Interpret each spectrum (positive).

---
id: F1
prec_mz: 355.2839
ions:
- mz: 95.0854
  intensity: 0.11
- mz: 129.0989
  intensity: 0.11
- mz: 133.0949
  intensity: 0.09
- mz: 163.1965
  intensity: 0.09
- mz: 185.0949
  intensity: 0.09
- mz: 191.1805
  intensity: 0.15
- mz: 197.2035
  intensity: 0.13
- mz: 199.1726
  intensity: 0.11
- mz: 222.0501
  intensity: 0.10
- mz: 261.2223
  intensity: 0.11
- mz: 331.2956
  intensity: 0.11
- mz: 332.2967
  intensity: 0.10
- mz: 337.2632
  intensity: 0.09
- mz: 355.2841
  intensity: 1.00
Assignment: Ion formula probably C21H39O4+. RT = 469 s

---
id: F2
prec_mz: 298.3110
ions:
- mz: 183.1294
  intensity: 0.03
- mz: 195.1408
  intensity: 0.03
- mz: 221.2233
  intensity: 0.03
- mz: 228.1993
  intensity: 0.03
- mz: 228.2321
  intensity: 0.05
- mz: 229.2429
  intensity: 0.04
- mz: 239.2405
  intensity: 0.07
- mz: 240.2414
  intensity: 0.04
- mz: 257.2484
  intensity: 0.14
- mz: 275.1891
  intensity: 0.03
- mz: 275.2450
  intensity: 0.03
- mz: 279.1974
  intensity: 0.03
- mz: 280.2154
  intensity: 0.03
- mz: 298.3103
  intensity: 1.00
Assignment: Ion formula probably C19H40NO+. This scan alone may not settle the call. RT = 460 s

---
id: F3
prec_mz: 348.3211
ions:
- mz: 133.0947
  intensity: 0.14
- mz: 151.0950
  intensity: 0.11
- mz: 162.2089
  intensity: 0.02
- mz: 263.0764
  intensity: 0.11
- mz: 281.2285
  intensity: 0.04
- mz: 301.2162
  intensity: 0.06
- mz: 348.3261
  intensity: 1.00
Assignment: The ion is C21H43NNaO+. This ion alone may not settle the call. RT = 492 s

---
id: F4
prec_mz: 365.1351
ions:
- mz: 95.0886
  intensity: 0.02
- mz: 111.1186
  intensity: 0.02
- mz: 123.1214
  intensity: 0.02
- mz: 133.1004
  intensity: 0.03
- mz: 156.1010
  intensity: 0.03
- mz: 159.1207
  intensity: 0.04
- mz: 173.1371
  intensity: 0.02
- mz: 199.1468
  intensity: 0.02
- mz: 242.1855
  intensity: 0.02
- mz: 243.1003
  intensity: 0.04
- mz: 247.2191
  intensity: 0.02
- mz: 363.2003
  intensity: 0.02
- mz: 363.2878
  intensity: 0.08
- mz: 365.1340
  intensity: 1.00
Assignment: The ion is C20H22NaO5+. This ion alone may not settle the call. RT = 480 s

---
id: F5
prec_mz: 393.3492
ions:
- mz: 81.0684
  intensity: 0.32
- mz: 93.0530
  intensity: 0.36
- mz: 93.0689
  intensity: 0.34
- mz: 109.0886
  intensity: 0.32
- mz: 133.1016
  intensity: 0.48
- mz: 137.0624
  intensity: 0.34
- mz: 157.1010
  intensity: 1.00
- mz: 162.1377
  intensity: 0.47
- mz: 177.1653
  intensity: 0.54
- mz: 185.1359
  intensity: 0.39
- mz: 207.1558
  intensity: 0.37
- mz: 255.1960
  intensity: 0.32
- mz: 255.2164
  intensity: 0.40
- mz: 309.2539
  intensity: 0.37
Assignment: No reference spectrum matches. Formula: undetermined. Small ions: 133.1016 C10H13+, 93.0530 C3H9O3+. RT = 485 s

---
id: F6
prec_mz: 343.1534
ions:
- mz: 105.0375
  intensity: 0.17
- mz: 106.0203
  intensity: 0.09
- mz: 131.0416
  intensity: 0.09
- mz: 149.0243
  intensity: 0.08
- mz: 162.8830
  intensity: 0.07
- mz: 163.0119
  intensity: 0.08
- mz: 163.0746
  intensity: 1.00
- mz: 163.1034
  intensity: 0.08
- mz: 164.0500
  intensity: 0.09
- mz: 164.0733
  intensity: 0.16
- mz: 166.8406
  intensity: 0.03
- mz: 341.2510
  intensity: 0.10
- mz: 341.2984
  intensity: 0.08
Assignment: Tentatively Di(propylene glycol) dibenzoate, CC(COCC(C)OC(=O)c1ccccc1)OC(=O)c1ccccc1 (C20H22O5, [M+H]+). This scan alone may not settle the call. RT = 451 s.
Candidates for C20H22O5 [M+H]+, with the chance of each: Di(propylene glycol) dibenzoate, CC(COCC(C)OC(=O)c1ccccc1)OC(=O)c1ccccc1 59% | 2-(2-benzoyloxypropoxy)propyl benzoate, CC(COC(=O)c1ccccc1)OCC(C)OC(=O)c1ccccc1 7% | 3-(3-benzoyloxypropoxy)propyl benzoate, O=C(OCCCOCCCOC(=O)c1ccccc1)c1ccccc1 5% | something else 29%

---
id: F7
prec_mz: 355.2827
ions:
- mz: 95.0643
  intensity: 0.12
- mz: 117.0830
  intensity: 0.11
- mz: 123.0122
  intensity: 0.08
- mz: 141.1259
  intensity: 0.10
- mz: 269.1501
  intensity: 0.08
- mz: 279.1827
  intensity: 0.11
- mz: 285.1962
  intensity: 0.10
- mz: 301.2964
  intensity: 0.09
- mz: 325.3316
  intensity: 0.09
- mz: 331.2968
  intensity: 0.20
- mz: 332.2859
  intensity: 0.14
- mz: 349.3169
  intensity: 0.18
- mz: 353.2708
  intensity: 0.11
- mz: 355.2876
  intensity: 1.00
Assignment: Ion formula probably C21H39O4+. This scan alone may not settle the call. RT = 444 s

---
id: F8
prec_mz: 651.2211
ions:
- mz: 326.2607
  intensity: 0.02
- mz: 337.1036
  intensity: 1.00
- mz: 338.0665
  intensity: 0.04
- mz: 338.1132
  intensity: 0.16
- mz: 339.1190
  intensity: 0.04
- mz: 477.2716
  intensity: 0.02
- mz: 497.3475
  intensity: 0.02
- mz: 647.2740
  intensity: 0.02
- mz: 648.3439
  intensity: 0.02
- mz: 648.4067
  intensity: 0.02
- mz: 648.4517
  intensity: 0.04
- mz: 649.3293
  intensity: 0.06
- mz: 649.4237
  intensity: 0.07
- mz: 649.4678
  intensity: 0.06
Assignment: Ion formula probably C36H36NaO10+. RT = 455 s

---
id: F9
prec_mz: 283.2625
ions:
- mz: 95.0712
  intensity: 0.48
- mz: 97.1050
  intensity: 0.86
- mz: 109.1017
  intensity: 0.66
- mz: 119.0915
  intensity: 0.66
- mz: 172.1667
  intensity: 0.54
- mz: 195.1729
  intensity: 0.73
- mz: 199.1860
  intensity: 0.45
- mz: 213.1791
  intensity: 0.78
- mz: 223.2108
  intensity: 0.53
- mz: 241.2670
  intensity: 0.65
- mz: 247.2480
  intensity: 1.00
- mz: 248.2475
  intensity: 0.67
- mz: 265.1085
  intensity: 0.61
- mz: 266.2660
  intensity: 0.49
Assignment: The ion is C18H35O2+. This scan alone may not settle the call. Some main peaks are unassigned, so the spectrum may be mixed. RT = 472 s

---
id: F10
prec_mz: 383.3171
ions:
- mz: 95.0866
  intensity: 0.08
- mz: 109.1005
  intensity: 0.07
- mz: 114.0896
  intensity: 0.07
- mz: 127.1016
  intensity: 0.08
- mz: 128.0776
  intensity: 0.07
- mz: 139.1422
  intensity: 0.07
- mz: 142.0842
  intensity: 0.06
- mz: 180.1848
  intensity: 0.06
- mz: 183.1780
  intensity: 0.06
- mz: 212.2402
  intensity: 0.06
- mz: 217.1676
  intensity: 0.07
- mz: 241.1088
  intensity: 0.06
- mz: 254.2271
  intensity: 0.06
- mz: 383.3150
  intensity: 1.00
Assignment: Ion formula probably C23H43O4+. This spectrum alone may not be enough to confirm it. RT = 485 s

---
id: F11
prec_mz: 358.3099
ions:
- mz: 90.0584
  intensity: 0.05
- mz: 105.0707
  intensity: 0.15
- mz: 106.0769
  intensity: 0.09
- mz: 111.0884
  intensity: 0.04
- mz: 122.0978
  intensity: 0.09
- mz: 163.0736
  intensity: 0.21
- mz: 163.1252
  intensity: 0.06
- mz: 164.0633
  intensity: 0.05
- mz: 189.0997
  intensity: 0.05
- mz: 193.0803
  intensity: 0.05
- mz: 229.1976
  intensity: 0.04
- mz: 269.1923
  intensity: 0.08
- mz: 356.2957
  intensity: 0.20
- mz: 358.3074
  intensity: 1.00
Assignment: Ion formula probably C24H40NO+. This scan alone may not settle the call. RT = 461 s

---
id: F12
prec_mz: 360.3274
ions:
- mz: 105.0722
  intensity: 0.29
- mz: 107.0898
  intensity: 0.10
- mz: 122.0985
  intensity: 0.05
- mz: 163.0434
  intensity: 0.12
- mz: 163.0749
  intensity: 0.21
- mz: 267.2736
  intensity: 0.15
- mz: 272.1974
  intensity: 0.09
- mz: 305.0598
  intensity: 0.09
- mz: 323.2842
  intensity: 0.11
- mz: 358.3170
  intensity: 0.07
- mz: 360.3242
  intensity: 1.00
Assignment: The ion is C24H42NO+. This scan alone may not settle the call. RT = 489 s

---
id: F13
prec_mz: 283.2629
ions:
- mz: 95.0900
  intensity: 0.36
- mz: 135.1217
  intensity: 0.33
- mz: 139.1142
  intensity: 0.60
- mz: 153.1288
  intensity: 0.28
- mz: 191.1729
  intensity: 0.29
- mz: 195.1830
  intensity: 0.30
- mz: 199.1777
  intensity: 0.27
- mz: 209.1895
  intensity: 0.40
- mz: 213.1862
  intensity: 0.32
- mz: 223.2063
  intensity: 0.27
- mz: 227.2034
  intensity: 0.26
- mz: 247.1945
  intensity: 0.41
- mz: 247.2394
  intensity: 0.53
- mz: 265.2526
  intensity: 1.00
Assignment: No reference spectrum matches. Formula: undetermined. Neutral losses: H2O to 265.2526, C4H8 to 227.2034. RT = 467 s

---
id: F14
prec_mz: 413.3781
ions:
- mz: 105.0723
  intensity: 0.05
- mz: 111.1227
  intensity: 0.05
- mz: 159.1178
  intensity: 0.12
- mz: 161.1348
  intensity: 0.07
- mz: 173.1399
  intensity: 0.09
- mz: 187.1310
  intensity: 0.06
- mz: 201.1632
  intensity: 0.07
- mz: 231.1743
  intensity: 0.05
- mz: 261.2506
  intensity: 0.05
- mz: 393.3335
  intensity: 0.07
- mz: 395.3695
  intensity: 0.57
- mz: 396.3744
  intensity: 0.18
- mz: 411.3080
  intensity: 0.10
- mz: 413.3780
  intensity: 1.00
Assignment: Fragments: 395.3695 C29H47+, 201.1632 C15H21+, 159.1178 C12H15+. Ion formula probably C29H49O+. RT = 473 s.
Candidates for C29H48O [M+H]+, with the chance of each: CC(C)CCCC(C)C1CCC2(C)C3=CCC4C(C)C(O)CCC4(C)C3=CCC12C 10% | 4,4-dimethyl-8,14-cholestadien-3beta-ol, CC(C)CCCC(C)C1CC=C2C3=C(CCC21C)C1(C)CCC(O)C(C)(C)C1CC3 9% | CC(C)CCCC(C)C1CCC2C3=CC=C4CCC(O)CCC4(C)C(CCC21C)C3 3% | something else 78%

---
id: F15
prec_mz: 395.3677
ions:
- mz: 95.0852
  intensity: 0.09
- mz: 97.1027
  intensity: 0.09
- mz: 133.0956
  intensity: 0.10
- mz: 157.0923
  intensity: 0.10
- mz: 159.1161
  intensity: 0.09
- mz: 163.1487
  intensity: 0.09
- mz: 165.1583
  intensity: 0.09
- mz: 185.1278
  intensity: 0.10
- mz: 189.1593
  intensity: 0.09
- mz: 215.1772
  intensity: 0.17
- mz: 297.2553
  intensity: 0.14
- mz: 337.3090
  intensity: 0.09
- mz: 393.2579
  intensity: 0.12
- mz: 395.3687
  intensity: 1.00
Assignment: Ion formula probably C29H47+. This scan alone may not settle the call. RT = 473 s

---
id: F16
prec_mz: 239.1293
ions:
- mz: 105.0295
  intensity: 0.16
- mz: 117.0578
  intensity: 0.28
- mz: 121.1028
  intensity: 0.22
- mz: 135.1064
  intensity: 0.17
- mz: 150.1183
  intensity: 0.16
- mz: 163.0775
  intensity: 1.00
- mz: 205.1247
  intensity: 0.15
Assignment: The ion is C13H19O4+. This scan alone may not settle the call. Some main peaks are unassigned, so the spectrum may be mixed. RT = 442 s

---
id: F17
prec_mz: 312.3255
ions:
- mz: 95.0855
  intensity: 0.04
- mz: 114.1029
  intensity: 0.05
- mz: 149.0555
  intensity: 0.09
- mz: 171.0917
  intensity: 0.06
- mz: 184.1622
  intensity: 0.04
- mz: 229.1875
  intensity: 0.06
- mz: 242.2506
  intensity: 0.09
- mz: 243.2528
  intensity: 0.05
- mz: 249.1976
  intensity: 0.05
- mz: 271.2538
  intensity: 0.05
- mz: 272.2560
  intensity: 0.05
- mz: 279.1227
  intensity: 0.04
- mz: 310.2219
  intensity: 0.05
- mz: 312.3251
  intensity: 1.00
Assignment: The ion is C20H42NO+. This scan alone may not settle the call. RT = 476 s

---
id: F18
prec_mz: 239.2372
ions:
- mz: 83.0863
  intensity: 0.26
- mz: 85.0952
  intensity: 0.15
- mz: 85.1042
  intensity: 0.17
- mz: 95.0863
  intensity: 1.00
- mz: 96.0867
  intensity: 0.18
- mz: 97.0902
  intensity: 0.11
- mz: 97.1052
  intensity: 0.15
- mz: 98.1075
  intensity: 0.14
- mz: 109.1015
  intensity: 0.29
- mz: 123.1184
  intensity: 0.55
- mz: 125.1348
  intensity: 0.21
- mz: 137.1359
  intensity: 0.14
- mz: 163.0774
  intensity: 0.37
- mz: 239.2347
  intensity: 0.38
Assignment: The ion is C16H31O+. This scan alone may not settle the call. RT = 456 s

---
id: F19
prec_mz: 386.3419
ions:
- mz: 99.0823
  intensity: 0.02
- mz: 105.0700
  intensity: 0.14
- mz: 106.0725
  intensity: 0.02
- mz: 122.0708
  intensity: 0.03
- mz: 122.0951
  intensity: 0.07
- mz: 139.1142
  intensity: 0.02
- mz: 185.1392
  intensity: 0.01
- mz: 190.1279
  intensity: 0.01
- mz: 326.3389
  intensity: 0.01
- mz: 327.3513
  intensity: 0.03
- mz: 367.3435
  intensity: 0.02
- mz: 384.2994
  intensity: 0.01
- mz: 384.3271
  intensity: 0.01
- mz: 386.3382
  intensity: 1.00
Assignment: Main product ions: 122.0951 C8H12N+, 105.0700 C8H9+. Ion C26H44NO+, likely [M+H]+ of C26H43NO; structure open. RT = 493 s

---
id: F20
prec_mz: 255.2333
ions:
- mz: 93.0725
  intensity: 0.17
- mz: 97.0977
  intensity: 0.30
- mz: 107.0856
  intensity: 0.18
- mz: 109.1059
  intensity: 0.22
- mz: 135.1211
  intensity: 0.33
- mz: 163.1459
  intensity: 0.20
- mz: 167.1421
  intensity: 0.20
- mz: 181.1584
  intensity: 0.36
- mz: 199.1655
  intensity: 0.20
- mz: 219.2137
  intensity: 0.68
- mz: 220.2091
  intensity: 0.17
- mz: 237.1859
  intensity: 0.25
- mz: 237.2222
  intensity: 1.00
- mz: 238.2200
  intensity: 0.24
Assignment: Fragments: 237.2222 C16H29O+, 181.1584 C12H21O+, 167.1421 C11H19O+, 107.0856 C8H11+. Ion formula probably C16H31O2+. Some main peaks are unassigned, so the spectrum may be mixed. RT = 443 s

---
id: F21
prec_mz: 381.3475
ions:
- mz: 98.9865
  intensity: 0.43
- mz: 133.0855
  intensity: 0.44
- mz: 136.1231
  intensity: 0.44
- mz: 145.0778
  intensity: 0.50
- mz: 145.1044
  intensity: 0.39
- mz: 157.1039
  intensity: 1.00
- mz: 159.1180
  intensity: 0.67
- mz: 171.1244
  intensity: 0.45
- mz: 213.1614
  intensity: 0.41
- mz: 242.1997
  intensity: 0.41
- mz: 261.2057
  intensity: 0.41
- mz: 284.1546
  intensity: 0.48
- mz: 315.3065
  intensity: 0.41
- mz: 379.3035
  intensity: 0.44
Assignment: Ion formula probably C28H45+. This scan alone may not settle the call. Some main peaks are unassigned, so the spectrum may be mixed. RT = 494 s

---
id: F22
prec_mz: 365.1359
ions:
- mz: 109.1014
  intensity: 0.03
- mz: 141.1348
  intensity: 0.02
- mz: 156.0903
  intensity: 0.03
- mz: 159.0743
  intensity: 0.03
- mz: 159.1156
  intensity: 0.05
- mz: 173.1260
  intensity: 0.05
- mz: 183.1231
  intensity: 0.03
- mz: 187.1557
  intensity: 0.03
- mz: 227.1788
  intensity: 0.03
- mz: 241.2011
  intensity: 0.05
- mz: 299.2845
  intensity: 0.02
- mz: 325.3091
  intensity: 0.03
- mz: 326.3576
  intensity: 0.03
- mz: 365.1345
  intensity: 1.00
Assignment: The ion is C20H22NaO5+. This ion alone may not settle the call. RT = 494 s

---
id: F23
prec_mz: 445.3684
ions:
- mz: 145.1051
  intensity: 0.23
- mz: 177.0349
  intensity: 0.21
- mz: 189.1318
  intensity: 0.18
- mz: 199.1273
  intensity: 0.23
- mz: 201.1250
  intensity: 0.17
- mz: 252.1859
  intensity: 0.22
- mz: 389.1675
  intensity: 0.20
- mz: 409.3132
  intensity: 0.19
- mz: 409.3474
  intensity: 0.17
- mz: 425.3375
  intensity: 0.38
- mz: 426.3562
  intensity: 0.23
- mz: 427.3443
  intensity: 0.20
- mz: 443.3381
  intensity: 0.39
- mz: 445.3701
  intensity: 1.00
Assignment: Ion formula probably C29H49O3+. This scan alone may not settle the call. Some main peaks are unassigned, so the spectrum may be mixed. RT = 479 s

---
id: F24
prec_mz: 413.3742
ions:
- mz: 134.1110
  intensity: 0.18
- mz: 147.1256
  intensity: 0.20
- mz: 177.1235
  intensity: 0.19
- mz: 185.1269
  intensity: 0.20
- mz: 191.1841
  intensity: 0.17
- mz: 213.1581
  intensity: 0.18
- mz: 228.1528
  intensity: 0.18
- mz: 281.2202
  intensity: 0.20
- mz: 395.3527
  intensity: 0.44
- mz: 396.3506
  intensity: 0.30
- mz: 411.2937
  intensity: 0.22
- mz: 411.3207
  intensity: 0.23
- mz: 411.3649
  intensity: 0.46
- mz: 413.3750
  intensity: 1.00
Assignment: Ion formula probably C29H49O+. This scan alone may not settle the call. Some main peaks are unassigned, so the spectrum may be mixed. RT = 476 s

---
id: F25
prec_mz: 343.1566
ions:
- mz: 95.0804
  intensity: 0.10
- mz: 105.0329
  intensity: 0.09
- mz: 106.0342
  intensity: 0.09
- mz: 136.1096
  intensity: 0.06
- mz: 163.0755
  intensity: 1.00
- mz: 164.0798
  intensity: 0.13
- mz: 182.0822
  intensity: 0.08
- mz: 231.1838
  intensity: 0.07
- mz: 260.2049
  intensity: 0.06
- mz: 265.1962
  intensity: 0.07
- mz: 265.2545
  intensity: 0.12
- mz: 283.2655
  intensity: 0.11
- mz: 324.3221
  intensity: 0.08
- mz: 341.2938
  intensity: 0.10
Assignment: [M+H]+ of C20H22O5, probably Di(propylene glycol) dibenzoate, CC(COCC(C)OC(=O)c1ccccc1)OC(=O)c1ccccc1. This scan alone may not settle the call. RT = 483 s.
Candidates for C20H22O5 [M+H]+, with the chance of each: Di(propylene glycol) dibenzoate, CC(COCC(C)OC(=O)c1ccccc1)OC(=O)c1ccccc1 75% | 2-(2-benzoyloxypropoxy)propyl benzoate, CC(COC(=O)c1ccccc1)OCC(C)OC(=O)c1ccccc1 4% | 3-(3-benzoyloxypropoxy)propyl benzoate, O=C(OCCCOCCCOC(=O)c1ccccc1)c1ccccc1 3% | something else 18%

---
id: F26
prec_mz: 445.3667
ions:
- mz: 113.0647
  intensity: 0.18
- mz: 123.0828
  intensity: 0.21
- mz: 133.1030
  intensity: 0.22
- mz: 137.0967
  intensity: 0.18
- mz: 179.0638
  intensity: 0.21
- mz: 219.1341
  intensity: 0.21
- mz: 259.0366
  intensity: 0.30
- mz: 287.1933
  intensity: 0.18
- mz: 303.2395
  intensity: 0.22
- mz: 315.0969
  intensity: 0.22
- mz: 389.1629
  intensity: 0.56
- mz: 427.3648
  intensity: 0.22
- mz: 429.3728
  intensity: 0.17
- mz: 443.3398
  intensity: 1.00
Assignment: Ion formula probably C29H49O3+. This scan alone may not settle the call. Some main peaks are unassigned, so the spectrum may be mixed. RT = 469 s

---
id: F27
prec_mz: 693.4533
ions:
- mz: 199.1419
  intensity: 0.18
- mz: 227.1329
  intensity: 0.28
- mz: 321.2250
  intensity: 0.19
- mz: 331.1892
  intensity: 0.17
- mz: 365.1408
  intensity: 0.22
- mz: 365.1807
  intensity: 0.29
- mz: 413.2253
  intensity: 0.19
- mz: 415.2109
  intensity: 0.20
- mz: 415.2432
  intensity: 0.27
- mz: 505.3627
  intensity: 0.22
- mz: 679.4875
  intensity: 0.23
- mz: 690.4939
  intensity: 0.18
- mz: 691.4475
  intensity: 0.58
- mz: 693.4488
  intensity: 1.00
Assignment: Ion formula probably C37H66NaO10+. This ion alone may not settle the call. RT = 494 s

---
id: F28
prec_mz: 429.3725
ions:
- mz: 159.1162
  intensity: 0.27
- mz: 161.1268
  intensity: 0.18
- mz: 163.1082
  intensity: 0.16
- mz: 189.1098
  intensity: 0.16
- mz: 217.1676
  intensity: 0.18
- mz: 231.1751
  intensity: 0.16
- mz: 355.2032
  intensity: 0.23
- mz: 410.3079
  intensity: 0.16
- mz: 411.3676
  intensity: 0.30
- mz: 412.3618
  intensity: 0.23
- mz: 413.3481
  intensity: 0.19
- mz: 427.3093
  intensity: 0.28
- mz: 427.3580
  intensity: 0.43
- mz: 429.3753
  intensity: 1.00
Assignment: Assigned ions: 231.1751 C16H23O+, 159.1162 C12H15+. Ion formula probably C29H49O2+. Some main peaks are unassigned, so the spectrum may be mixed. RT = 447 s

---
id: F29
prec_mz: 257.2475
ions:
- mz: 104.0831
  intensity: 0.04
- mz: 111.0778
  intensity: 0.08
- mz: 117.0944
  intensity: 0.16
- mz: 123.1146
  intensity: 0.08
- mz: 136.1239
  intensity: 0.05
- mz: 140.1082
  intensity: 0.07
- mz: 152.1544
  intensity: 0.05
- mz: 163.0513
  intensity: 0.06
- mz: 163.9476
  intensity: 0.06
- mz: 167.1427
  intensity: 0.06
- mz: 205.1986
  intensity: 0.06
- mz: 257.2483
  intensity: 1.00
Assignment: Ion formula probably C16H33O2+. This scan alone may not settle the call. RT = 460 s

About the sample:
Organism: Homo sapiens
Acquired on: maXis
Study design: Skin swabs from human donor bodies decomposing outdoors at three facilities across seasons were profiled by untargeted LC-MS/MS. The study links metabolite changes during decomposition with microbial communities and aims to support postmortem interval prediction.
Sample metadata: extract: 80% methanol; method: reverse phase C18, positive ESI, maXis II; material: skin swab; clinical group: deceased; treatment: decomposition of donor body outdoors
Project: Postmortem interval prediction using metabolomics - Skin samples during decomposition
